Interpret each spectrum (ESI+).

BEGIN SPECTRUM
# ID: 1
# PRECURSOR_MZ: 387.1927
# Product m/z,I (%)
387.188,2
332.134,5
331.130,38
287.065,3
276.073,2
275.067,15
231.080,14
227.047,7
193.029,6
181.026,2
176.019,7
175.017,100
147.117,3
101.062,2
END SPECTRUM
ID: Ion formula probably C19H32O6P+. RT = 5.3 min

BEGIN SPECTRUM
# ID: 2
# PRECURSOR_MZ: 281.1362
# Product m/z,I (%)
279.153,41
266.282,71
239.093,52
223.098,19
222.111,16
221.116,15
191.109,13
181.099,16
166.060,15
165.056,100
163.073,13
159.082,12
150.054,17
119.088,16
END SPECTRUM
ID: Ion formula probably C13H22NaO5+. This spectrum alone may not be enough to confirm it. Much of the strong signal is not assigned to this ion. RT = 5.4 min

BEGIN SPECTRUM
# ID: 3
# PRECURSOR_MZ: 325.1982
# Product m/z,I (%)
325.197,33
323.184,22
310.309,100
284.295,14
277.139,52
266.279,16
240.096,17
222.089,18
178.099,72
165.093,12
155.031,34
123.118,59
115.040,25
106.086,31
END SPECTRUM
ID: Low-mass fragments fit 123.118 C9H15+, 106.086 C4H12NO2+. No confident formula. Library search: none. RT = 5.4 min

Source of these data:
Source given for the study: animalia
Mass spectrometer: maXis
Preparation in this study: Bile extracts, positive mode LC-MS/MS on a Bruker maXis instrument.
Material: bile
Method: positive mode LC-MS/MS, maXis
Dataset: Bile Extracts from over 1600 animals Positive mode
